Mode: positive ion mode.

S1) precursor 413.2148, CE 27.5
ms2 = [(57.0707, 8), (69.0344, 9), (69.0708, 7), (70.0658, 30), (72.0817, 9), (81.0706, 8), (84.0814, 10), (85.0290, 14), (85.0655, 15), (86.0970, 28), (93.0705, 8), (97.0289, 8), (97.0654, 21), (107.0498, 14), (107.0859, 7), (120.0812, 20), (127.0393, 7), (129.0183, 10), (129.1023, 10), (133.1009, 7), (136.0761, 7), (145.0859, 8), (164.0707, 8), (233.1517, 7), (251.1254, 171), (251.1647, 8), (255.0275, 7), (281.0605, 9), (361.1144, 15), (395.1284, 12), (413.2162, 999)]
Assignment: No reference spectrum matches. No confident formula. By mass alone: 129.1023 C6H13N2O+, 120.0812 C8H10N+, 107.0498 C7H7O+, 97.0654 C6H9O+, 86.0970 C5H12N+, 85.0655 C5H9O+, 85.0290 C4H5O2+, 84.0814 C5H10N+, 70.0658 C4H8N+.

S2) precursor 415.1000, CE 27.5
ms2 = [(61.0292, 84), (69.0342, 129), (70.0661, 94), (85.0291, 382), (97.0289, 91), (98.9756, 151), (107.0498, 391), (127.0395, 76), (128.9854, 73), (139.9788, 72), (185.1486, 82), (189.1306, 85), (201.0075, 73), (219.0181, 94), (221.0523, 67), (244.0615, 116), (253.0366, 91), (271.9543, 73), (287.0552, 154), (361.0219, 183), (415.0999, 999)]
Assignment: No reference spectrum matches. No confident formula. By mass alone: 127.0395 C6H7O3+, 107.0498 C7H7O+, 97.0289 C5H5O2+, 85.0291 C4H5O2+, 69.0342 C4H5O+.

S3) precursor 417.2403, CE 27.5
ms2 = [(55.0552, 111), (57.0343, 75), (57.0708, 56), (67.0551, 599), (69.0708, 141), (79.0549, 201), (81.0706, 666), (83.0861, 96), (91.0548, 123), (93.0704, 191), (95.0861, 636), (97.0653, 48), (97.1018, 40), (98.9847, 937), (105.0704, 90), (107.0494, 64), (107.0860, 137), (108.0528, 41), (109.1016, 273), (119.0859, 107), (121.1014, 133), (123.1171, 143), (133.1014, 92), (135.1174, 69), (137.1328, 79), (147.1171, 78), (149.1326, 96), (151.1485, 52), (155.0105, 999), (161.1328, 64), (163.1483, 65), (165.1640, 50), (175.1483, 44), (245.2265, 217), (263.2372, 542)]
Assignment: Ion formula probably C21H38O6P+.
Candidates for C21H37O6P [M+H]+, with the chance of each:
  CPA(18:2(9Z,12Z)/0:0), CCCCCC=CCC=CCCCCCCCC(=O)OCC1COP(=O)(O)O1, p=43%
  something else, p=57%
Assigned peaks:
  m/z 263.2372 C18H31O+
  m/z 245.2265 C18H29+
  m/z 175.1483 C13H19+
  m/z 165.1640 C12H21+
  m/z 163.1483 C12H19+
  m/z 161.1328 C12H17+
  m/z 155.0105 C3H8O5P+
  m/z 151.1485 C11H19+
  m/z 149.1326 C11H17+
  m/z 147.1171 C11H15+
  m/z 137.1328 C10H17+
  m/z 135.1174 C10H15+
  m/z 133.1014 C10H13+
  m/z 123.1171 C9H15+
  m/z 121.1014 C9H13+
  m/z 119.0859 C9H11+
  m/z 109.1016 C8H13+
  m/z 107.0860 C8H11+
  m/z 107.0494 C7H7O+
  m/z 105.0704 C8H9+
  m/z 98.9847 H4O4P+
  m/z 97.1018 C7H13+
  m/z 97.0653 C6H9O+
  m/z 95.0861 C7H11+
  m/z 93.0704 C7H9+
  m/z 91.0548 C7H7+
  m/z 83.0861 C6H11+
  m/z 81.0706 C6H9+
  m/z 79.0549 C6H7+
  m/z 69.0708 C5H9+
  m/z 67.0551 C5H7+
  m/z 57.0708 C4H9+
  m/z 57.0343 C3H5O+
  m/z 55.0552 C4H7+

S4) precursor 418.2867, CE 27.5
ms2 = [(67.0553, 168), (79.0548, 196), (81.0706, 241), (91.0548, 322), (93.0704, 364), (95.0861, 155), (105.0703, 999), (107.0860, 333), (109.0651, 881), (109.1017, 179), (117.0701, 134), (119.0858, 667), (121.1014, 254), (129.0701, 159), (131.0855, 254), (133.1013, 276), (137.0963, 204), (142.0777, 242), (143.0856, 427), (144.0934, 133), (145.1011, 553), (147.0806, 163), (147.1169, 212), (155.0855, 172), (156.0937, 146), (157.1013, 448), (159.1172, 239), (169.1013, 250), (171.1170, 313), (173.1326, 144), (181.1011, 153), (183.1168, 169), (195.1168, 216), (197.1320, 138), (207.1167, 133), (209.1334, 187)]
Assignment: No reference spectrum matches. Ranked ion formulas (unconfirmed): C25H41NO2P+ 0.13. By mass alone: 173.1326 C13H17+, 171.1170 C13H15+, 169.1013 C13H13+, 159.1172 C12H15+, 157.1013 C12H13+, 147.1169 C11H15+, 145.1011 C11H13+, 143.0856 C11H11+, 137.0963 C9H13O+, 133.1013 C10H13+, 131.0855 C10H11+, 129.0701 C10H9+, 121.1014 C9H13+, 119.0858 C9H11+, 117.0701 C9H9+, 109.1017 C8H13+, 109.0651 C7H9O+, 107.0860 C8H11+, 105.0703 C8H9+, 95.0861 C7H11+, 93.0704 C7H9+, 91.0548 C7H7+, 81.0706 C6H9+, 79.0548 C6H7+.

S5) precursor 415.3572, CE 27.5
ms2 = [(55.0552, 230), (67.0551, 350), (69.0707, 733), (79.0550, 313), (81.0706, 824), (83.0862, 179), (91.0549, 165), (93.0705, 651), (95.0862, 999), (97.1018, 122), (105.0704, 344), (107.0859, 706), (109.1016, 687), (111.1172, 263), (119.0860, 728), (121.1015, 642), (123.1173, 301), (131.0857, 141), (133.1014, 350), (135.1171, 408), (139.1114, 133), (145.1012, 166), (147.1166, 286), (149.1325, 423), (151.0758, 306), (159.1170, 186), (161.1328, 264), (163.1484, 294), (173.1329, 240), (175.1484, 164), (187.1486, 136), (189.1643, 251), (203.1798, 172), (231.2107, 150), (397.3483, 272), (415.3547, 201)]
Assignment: Likely formula C28H46O2 ([M+H]+, ion C28H47O2+). Class: Steroids and steroid derivatives.
Candidates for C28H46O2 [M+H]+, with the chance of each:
  7-Ketocampesterol, CC(C)C(C)CCC(C)C1CCC2C3C(=O)C=C4CC(O)CCC4(C)C3CCC12C, p=12%
  CC(C)C(C)CCC(C)C1CCC2C3C(C=O)=C4CC(O)CCC4(C)C3CCC12C, p=10%
  5a-Campestan-3,6-dion, CC(C)C(C)CCC(C)C1CCC2C3CC(=O)C4CC(=O)CCC4(C)C3CCC12C, p=4%
  CCC(CCCC1CCC2C3C(=O)C=C4CC(O)CCC4(C)C3CCC12C)C(C)C, p=4%
  CC(CCCC(C)(C)C)C1CCC2C3C(=O)C=C4CC(O)CCC4(C)C3CCC12C, p=3%
  something else, p=67%
Assigned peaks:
  m/z 415.3547 C28H47O2+ precursor
  m/z 397.3483 C28H45O+
  m/z 231.2107 C17H27+
  m/z 203.1798 C15H23+
  m/z 189.1643 C14H21+
  m/z 187.1486 C14H19+
  m/z 175.1484 C13H19+
  m/z 173.1329 C13H17+
  m/z 163.1484 C12H19+
  m/z 161.1328 C12H17+
  m/z 159.1170 C12H15+
  m/z 151.0758 C9H11O2+
  m/z 149.1325 C11H17+
  m/z 147.1166 C11H15+
  m/z 145.1012 C11H13+
  m/z 139.1114 C9H15O+
  m/z 135.1171 C10H15+
  m/z 133.1014 C10H13+
  m/z 131.0857 C10H11+
  m/z 123.1173 C9H15+
  m/z 121.1015 C9H13+
  m/z 119.0860 C9H11+
  m/z 111.1172 C8H15+
  m/z 109.1016 C8H13+
  m/z 107.0859 C8H11+
  m/z 105.0704 C8H9+
  m/z 97.1018 C7H13+
  m/z 95.0862 C7H11+
  m/z 93.0705 C7H9+
  m/z 91.0549 C7H7+
  m/z 83.0862 C6H11+
  m/z 81.0706 C6H9+
  m/z 79.0550 C6H7+
  m/z 69.0707 C5H9+
  m/z 67.0551 C5H7+
  m/z 55.0552 C4H7+

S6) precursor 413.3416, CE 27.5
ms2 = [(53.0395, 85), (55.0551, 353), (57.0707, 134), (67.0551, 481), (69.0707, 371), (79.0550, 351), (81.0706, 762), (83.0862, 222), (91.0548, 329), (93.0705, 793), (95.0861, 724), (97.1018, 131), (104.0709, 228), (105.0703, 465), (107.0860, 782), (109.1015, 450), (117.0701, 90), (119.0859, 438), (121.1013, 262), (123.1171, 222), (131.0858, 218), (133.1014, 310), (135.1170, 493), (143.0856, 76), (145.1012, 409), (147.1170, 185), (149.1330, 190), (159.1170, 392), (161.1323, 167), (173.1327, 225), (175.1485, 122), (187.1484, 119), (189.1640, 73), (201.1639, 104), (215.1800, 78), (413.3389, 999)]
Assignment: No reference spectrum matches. No confident formula. By mass alone: 173.1327 C13H17+, 159.1170 C12H15+, 149.1330 C11H17+, 147.1170 C11H15+, 145.1012 C11H13+, 143.0856 C11H11+, 135.1170 C10H15+, 133.1014 C10H13+, 131.0858 C10H11+, 123.1171 C9H15+, 121.1013 C9H13+, 119.0859 C9H11+, 117.0701 C9H9+, 109.1015 C8H13+, 107.0860 C8H11+, 105.0703 C8H9+, 104.0709 C4H10NO2+, 97.1018 C7H13+, 95.0861 C7H11+, 93.0705 C7H9+, 91.0548 C7H7+, 83.0862 C6H11+, 81.0706 C6H9+, 79.0550 C6H7+.

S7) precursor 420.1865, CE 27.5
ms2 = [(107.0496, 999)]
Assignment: Ion formula probably C18H30NO10+.
Assigned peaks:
  m/z 107.0496 C7H7O+

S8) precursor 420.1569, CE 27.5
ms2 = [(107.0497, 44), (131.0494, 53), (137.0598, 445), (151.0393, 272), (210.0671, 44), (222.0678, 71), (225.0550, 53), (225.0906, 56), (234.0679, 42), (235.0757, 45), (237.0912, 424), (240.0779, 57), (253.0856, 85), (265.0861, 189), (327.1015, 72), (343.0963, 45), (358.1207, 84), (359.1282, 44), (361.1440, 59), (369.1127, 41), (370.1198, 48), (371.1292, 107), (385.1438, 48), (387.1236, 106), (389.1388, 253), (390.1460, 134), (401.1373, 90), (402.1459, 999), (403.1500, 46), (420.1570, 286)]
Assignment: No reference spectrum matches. Ranked ion formulas (unconfirmed): C23H22N3O5+ 0.12.

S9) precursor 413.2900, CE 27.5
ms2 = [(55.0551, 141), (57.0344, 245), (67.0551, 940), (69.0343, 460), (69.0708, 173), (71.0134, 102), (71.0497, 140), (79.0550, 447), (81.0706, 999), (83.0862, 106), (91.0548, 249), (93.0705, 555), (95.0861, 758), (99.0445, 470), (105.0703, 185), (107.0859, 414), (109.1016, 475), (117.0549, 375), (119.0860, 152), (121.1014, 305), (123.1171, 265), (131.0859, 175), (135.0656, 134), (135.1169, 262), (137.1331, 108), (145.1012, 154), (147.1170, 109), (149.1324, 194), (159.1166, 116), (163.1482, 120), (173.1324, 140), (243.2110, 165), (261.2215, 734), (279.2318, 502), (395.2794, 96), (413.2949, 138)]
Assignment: Ion formula probably C23H41O6+.
Assigned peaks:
  m/z 413.2949 C23H41O6+ precursor
  m/z 395.2794 C23H39O5+
  m/z 261.2215 C18H29O+
  m/z 173.1324 C13H17+
  m/z 163.1482 C12H19+
  m/z 159.1166 C12H15+
  m/z 149.1324 C11H17+
  m/z 147.1170 C11H15+
  m/z 145.1012 C11H13+
  m/z 137.1331 C10H17+
  m/z 135.1169 C10H15+
  m/z 135.0656 C5H11O4+
  m/z 131.0859 C10H11+
  m/z 123.1171 C9H15+
  m/z 121.1014 C9H13+
  m/z 119.0860 C9H11+
  m/z 117.0549 C5H9O3+
  m/z 109.1016 C8H13+
  m/z 107.0859 C8H11+
  m/z 105.0703 C8H9+
  m/z 99.0445 C5H7O2+
  m/z 95.0861 C7H11+
  m/z 93.0705 C7H9+
  m/z 91.0548 C7H7+
  m/z 83.0862 C6H11+
  m/z 81.0706 C6H9+
  m/z 79.0550 C6H7+
  m/z 71.0497 C4H7O+
  m/z 71.0134 C3H3O2+
  m/z 69.0708 C5H9+
  m/z 69.0343 C4H5O+
  m/z 67.0551 C5H7+
  m/z 57.0344 C3H5O+
  m/z 55.0551 C4H7+

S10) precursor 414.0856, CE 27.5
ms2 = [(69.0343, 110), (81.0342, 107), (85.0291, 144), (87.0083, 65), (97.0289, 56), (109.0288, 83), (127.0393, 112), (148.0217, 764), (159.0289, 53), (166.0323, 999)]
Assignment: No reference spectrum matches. Ranked ion formulas (unconfirmed): C17H20NO9S+ 0.88. Under C17H20NO9S+: fragment formulas: 166.0323 C8H8NOS+, 159.0289 C6H7O5+, 127.0393 C6H7O3+, 109.0288 C6H5O2+, 97.0289 C5H5O2+, 87.0083 C3H3O3+, 85.0291 C4H5O2+, 81.0342 C5H5O+, 69.0343 C4H5O+.

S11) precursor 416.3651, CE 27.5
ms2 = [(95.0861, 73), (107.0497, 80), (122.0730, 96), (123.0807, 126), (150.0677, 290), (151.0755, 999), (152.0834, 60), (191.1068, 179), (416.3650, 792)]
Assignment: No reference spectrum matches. No confident formula. By mass alone: 123.0807 C8H11O+, 107.0497 C7H7O+, 95.0861 C7H11+.

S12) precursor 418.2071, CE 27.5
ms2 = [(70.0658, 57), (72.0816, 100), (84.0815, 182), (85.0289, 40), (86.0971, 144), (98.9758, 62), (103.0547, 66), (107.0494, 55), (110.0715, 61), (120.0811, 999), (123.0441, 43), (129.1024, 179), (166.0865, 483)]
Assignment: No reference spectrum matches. No confident formula. By mass alone: 129.1024 C6H13N2O+, 120.0811 C8H10N+, 110.0715 C5H8N3+, 107.0494 C7H7O+, 103.0547 C8H7+, 86.0971 C5H12N+, 84.0815 C5H10N+, 70.0658 C4H8N+.

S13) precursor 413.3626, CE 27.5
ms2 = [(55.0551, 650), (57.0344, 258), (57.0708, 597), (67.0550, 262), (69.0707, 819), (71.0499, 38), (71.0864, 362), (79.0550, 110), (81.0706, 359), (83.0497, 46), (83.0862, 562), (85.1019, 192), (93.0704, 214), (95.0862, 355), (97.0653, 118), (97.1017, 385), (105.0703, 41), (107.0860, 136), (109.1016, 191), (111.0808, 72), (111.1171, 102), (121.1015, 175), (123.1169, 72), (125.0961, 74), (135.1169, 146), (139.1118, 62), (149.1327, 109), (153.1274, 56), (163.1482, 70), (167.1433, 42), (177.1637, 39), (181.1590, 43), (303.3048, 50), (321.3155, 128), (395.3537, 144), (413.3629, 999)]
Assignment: The ion is C25H49O4+.
Assigned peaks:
  m/z 413.3629 C25H49O4+ precursor
  m/z 395.3537 C25H47O3+
  m/z 321.3155 C22H41O+
  m/z 303.3048 C22H39+
  m/z 181.1590 C12H21O+
  m/z 177.1637 C13H21+
  m/z 167.1433 C11H19O+
  m/z 163.1482 C12H19+
  m/z 153.1274 C10H17O+
  m/z 149.1327 C11H17+
  m/z 139.1118 C9H15O+
  m/z 135.1169 C10H15+
  m/z 125.0961 C8H13O+
  m/z 123.1169 C9H15+
  m/z 121.1015 C9H13+
  m/z 111.1171 C8H15+
  m/z 111.0808 C7H11O+
  m/z 109.1016 C8H13+
  m/z 107.0860 C8H11+
  m/z 105.0703 C8H9+
  m/z 97.1017 C7H13+
  m/z 97.0653 C6H9O+
  m/z 95.0862 C7H11+
  m/z 93.0704 C7H9+
  m/z 85.1019 C6H13+
  m/z 83.0862 C6H11+
  m/z 83.0497 C5H7O+
  m/z 81.0706 C6H9+
  m/z 79.0550 C6H7+
  m/z 71.0864 C5H11+
  m/z 71.0499 C4H7O+
  m/z 69.0707 C5H9+
  m/z 67.0550 C5H7+
  m/z 57.0708 C4H9+
  m/z 57.0344 C3H5O+
  m/z 55.0551 C4H7+

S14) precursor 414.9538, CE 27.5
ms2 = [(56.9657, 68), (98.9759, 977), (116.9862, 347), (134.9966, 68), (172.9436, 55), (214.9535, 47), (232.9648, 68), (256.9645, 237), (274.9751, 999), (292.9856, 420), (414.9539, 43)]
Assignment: Likely inorganic or metal-containing ion.

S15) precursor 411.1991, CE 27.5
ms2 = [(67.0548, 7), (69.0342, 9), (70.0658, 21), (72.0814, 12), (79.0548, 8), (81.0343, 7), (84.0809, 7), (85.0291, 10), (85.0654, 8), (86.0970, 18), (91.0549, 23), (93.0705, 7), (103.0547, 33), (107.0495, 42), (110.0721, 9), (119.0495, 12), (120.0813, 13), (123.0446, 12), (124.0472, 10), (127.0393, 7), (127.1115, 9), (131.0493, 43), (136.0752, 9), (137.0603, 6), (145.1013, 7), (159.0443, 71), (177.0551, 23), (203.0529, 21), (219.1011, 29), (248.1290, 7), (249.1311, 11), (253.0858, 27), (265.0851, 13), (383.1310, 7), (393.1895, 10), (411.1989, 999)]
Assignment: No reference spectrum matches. Ranked ion formulas (unconfirmed): C17H27N6O6+ 0.36. Neutral losses: H2O to 393.1895. By mass alone: 145.1013 C11H13+, 137.0603 C8H9O2+, 131.0493 C9H7O+, 127.0393 C6H7O3+, 123.0446 C7H7O2+, 120.0813 C8H10N+, 110.0721 C5H8N3+, 107.0495 C7H7O+, 103.0547 C8H7+, 93.0705 C7H9+, 91.0549 C7H7+, 86.0970 C5H12N+, 85.0654 C5H9O+, 85.0291 C4H5O2+, 84.0809 C5H10N+, 81.0343 C5H5O+, 79.0548 C6H7+, 72.0814 C4H10N+, 70.0658 C4H8N+, 69.0342 C4H5O+, 67.0548 C5H7+.

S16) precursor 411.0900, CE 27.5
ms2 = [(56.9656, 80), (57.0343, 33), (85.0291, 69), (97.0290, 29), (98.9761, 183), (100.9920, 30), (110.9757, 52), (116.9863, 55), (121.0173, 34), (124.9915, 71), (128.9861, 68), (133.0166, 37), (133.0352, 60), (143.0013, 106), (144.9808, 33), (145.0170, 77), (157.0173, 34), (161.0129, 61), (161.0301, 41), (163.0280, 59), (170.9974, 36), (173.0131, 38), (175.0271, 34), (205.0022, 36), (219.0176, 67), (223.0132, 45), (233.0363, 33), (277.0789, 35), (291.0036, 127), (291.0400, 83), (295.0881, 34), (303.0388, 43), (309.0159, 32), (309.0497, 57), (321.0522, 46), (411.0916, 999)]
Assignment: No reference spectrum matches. No confident formula. By mass alone: 97.0290 C5H5O2+, 85.0291 C4H5O2+.

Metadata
Species named by the depositors: Bletilla striata
Acquired on: Q Exactive
Project: Reference metabolome of Bletilla striata, several tissues, redundant spectra removed
